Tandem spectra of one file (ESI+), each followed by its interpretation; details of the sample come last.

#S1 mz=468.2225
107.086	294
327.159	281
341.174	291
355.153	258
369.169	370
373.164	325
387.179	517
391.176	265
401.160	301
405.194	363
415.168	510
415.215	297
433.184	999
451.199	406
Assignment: Likely formula C23H30O9 ([M+NH4]+, ion C23H34NO9+). tR 6.7 min.

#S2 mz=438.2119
297.149	229	C19H21O3+
311.164	283
325.143	245
329.175	249	C20H25O4+
339.159	337
343.154	296	C20H23O5+
357.170	614
361.165	281	C20H25O6+
375.181	387	C21H27O6+
385.164	528
385.202	292
403.175	999
403.214	263
421.188	709	C22H29O8+
Assignment: Likely formula C22H28O8 ([M+NH4]+, ion C22H32NO8+). tR 6.7 min.

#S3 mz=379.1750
145.101	377
171.117	360	C13H15+
241.122	459	C16H17O2+
255.138	517	C17H19O2+
269.153	404
283.133	432	C18H19O3+
297.149	461	C19H21O3+
301.143	559	C18H21O4+
315.159	698	C19H23O4+
333.170	457	C19H25O5+
343.154	590
361.165	841	C20H25O6+
362.165	436
379.175	999	C20H27O7+ precursor
Assignment: Likely formula C20H26O7 ([M+H]+, ion C20H27O7+). tR 6.7 min.

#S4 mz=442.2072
301.144	350	C18H21O4+
329.139	476	C19H21O5+
343.191	356
347.149	501	C19H23O6+
361.165	583	C20H25O6+
365.160	390	C19H25O7+
375.143	403
379.175	457	C20H27O7+
389.159	510
389.197	495
393.153	453
407.166	999
407.210	364
425.178	381
Assignment: Likely formula C21H28O9 ([M+NH4]+, ion C21H32NO9+). tR 6.7 min.

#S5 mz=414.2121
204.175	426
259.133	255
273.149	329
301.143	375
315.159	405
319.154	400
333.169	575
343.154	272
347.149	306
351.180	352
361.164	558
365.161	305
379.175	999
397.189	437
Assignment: The ion is C20H32NO8+. tR 6.7 min.

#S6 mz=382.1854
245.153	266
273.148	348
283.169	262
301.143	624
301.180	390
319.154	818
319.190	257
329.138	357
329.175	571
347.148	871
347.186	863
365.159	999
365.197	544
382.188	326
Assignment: Likely formula C19H24O7 ([M+NH4]+, ion C19H28NO7+). tR 6.7 min.

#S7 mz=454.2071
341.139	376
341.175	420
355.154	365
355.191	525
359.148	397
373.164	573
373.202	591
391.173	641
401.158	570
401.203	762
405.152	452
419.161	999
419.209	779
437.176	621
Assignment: The ion is C22H32NO9+. This scan alone may not settle the call. tR 6.8 min.

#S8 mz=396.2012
255.138	254	C17H19O2+
269.154	230	C18H21O2+
273.149	204	C17H21O3+
283.133	196	C18H19O3+
287.164	249	C18H23O3+
297.148	262	C19H21O3+
301.143	289
315.159	551	C19H23O4+
319.154	371	C18H23O5+
333.170	481
343.154	511
347.149	194	C19H23O6+
361.164	999
379.175	797	C20H27O7+
Assignment: Likely formula C20H26O7 ([M+NH4]+, ion C20H30NO7+). tR 6.8 min.

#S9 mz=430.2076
289.144	659	C17H21O4+
303.123	524	C17H19O5+
317.138	671	C18H21O5+
321.133	469	C17H21O6+
331.154	466	C19H23O5+
335.149	955	C18H23O6+
349.164	736
353.160	514	C18H25O7+
363.143	683
367.176	582	C19H27O7+
377.155	731
377.202	573
381.155	681	C19H25O8+
395.168	999
Assignment: Likely formula C20H28O9 ([M+NH4]+, ion C20H32NO9+). tR 6.8 min.

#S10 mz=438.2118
297.148	293
311.164	218	C20H23O3+
325.143	222
329.175	261	C20H25O4+
339.159	249	C21H23O4+
343.154	340	C20H23O5+
357.169	523
357.207	228
375.180	443	C21H27O6+
385.164	511
385.203	272
389.160	241	C21H25O7+
403.174	999
421.187	749	C22H29O8+
Assignment: Likely formula C22H28O8 ([M+NH4]+, ion C22H32NO8+). tR 6.8 min.

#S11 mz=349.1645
81.070	838	C6H9+
93.070	660	C7H9+
153.091	524	C9H13O2+
177.091	926	C11H13O2+
243.138	507	C16H19O2+
257.153	478	C17H21O2+
271.133	451	C17H19O3+
285.149	661	C18H21O3+
303.160	601	C18H23O4+
313.143	424	C19H21O4+
313.180	623
331.154	818
331.191	999
349.164	990	C19H25O6+ precursor
Assignment: The ion is C19H25O6+. tR 6.8 min.
Possible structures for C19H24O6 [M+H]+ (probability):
Abyssomicin I, CC1CCC(=O)C2=C3OC4(C)C(C)CC3(OC2=O)C(C=CC1O)C4O, p=0.08
Abybetaomicin H, CC1CC(C)C(=O)C2=C3OC4C(C)CC3(OC2=O)C(CCC1=O)C4O, p=0.05
none of these, p=0.87

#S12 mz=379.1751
157.101	386	C12H13+
213.127	382	C15H17O+
255.138	488
273.149	407	C17H21O3+
287.165	396	C18H23O3+
297.148	382	C19H21O3+
301.144	476	C18H21O4+
315.159	669	C19H23O4+
319.155	481	C18H23O5+
333.170	469	C19H25O5+
343.154	500
361.164	787
362.165	434
379.175	999	C20H27O7+ precursor
Assignment: Likely formula C20H26O7 ([M+H]+, ion C20H27O7+). tR 6.8 min.

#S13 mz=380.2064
257.154	172	C17H21O2+
271.169	173	C18H23O2+
281.154	158	C19H21O2+
285.149	205	C18H21O3+
299.164	373	C19H23O3+
303.159	150	C18H23O4+
317.139	144	C18H21O5+
317.175	305	C19H25O4+
327.159	370	C20H23O4+
345.133	132
345.170	999
363.142	211
363.180	936	C20H27O6+
380.208	300	C20H30NO6+ precursor
Assignment: Likely formula C20H26O6 ([M+NH4]+, ion C20H30NO6+). tR 6.8 min.

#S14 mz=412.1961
271.133	301	C17H19O3+
285.149	328	C18H21O3+
299.128	322	C18H19O4+
303.160	297	C18H23O4+
317.139	454	C18H21O5+
331.154	547	C19H23O5+
335.149	289	C18H23O6+
349.164	489
359.148	414
359.186	415
363.144	351
377.159	999
377.198	430
395.167	666
Assignment: Likely formula C20H26O8 ([M+NH4]+, ion C20H30NO8+). tR 6.8 min.

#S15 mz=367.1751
119.086	668	C9H11+
187.148	869	C14H19+
229.122	679	C15H17O2+
243.138	803	C16H19O2+
247.169	804	C16H23O2+
271.133	629	C17H19O3+
289.144	740	C17H21O4+
303.159	999
321.170	623	C18H25O5+
331.154	861
332.157	632
349.164	800
350.167	657
367.176	657	C19H27O7+ precursor
Assignment: Likely formula C19H26O7 ([M+H]+, ion C19H27O7+). tR 6.8 min.

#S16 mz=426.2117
285.148	335	C18H21O3+
303.159	241	C18H23O4+
313.143	322
317.175	243	C19H25O4+
327.159	360	C20H23O4+
331.154	424	C19H23O5+
345.170	587	C20H25O5+
349.164	275
359.149	307	C20H23O6+
363.180	403	C20H27O6+
373.164	569
377.161	350	C20H25O7+
391.175	999
409.189	552
Assignment: Likely formula C21H28O8 ([M+NH4]+, ion C21H32NO8+). tR 6.9 min.

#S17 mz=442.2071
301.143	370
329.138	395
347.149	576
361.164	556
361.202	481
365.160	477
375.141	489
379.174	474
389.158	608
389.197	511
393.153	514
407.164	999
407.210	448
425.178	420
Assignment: The ion is C21H32NO9+. This scan alone may not settle the call. tR 6.9 min.

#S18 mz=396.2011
269.153	201
273.149	196	C17H21O3+
287.165	167	C18H23O3+
297.149	247	C19H21O3+
301.143	297	C18H21O4+
315.159	515
319.154	192	C18H23O5+
333.170	446	C19H25O5+
343.154	425	C20H23O5+
343.192	175
347.149	185	C19H23O6+
361.164	999
361.202	180
379.175	752	C20H27O7+
Assignment: Likely formula C20H26O7 ([M+NH4]+, ion C20H30NO7+). tR 6.9 min.

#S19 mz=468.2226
327.160	352	C20H23O4+
355.153	418
369.166	360
369.209	323
373.165	418	C21H25O6+
387.179	573
401.159	304
405.193	406	C22H29O7+
415.167	557
415.215	377
419.174	328
433.181	999
433.230	344
451.197	439	C23H31O9+
Assignment: Likely formula C23H30O9 ([M+NH4]+, ion C23H34NO9+). tR 6.9 min.

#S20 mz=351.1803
107.086	227	C8H11+
121.101	208	C9H13+
123.117	453	C9H15+
145.101	160
157.101	176	C12H13+
210.925	999
245.154	163	C16H21O2+
269.154	165	C18H21O2+
273.149	183	C17H21O3+
287.164	272	C18H23O3+
315.159	240
333.035	504
333.170	384	C19H25O5+
351.180	256	C19H27O6+ precursor
Assignment: Likely formula C19H26O6 ([M+H]+, ion C19H27O6+). tR 6.9 min.

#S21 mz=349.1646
171.117	375	C13H15+
187.112	396	C13H15O+
197.133	338	C15H17+
229.123	332	C15H17O2+
243.138	448	C16H19O2+
257.154	354	C17H21O2+
271.133	351	C17H19O3+
285.149	652	C18H21O3+
303.159	548	C18H23O4+
313.143	415
313.180	346
331.154	798
331.191	628
349.164	999	C19H25O6+ precursor
Assignment: Likely formula C19H24O6 ([M+H]+, ion C19H25O6+). tR 6.9 min.

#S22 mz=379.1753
107.086	360	C8H11+
159.117	362	C12H15+
171.117	389	C13H15+
241.122	443	C16H17O2+
255.138	530	C17H19O2+
273.149	426	C17H21O3+
297.148	415
301.143	523	C18H21O4+
315.159	751
333.170	477	C19H25O5+
343.154	434
361.164	793
362.164	418
379.175	999	C20H27O7+ precursor
Assignment: Likely formula C20H26O7 ([M+H]+, ion C20H27O7+). tR 6.9 min.

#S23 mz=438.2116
297.149	345	C19H21O3+
329.175	281	C20H25O4+
333.169	331
339.159	287	C21H23O4+
343.154	280	C20H23O5+
357.169	545
361.165	277	C20H25O6+
375.180	997
385.164	438
385.202	358
389.159	277
403.175	999
403.214	318
421.186	719	C22H29O8+
Assignment: Likely formula C22H28O8 ([M+NH4]+, ion C22H32NO8+). tR 6.9 min.

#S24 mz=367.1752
159.117	562	C12H15+
173.133	557	C13H17+
215.107	573	C14H15O2+
229.122	635	C15H17O2+
243.138	747	C16H19O2+
257.154	595	C17H21O2+
285.148	613	C18H21O3+
289.143	653	C17H21O4+
303.159	903	C18H23O4+
321.169	632
331.154	615	C19H23O5+
332.157	687
349.164	999
350.167	758
Assignment: Likely formula C19H26O7 ([M+H]+, ion C19H27O7+). tR 7.0 min.

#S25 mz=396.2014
255.138	219	C17H19O2+
273.149	201	C17H21O3+
283.133	236	C18H19O3+
287.164	197	C18H23O3+
297.148	221	C19H21O3+
301.143	279
315.159	571
319.154	224	C18H23O5+
329.138	221	C19H21O5+
333.170	483
343.154	463
347.149	196	C19H23O6+
361.164	999
379.175	805	C20H27O7+
Assignment: Likely formula C20H26O7 ([M+NH4]+, ion C20H30NO7+). tR 7.0 min.

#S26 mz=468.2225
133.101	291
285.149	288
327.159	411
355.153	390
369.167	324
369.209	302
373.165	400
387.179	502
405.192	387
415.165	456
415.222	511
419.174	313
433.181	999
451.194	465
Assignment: The ion is C23H34NO9+. tR 7.0 min.

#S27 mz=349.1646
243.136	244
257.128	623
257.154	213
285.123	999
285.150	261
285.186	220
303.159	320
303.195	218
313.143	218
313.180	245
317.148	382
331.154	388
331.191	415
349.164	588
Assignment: Likely formula C19H24O6 ([M+H]+, ion C19H25O6+). tR 7.0 min.

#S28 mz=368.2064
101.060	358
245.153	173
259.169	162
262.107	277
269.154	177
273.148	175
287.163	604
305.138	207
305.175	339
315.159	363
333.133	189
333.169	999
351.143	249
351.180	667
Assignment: Likely formula C19H26O6 ([M+NH4]+, ion C19H30NO6+). tR 7.0 min.

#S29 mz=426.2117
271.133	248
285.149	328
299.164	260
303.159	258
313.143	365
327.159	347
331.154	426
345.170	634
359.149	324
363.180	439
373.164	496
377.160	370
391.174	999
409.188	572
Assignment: Likely formula C21H28O8 ([M+NH4]+, ion C21H32NO8+). tR 7.1 min.

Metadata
Source given for the study: environmental samples
Instrument: Q Exactive
Preparation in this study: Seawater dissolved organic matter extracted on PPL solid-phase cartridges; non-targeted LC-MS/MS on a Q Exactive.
Extract: PPL solid-phase extraction
Material: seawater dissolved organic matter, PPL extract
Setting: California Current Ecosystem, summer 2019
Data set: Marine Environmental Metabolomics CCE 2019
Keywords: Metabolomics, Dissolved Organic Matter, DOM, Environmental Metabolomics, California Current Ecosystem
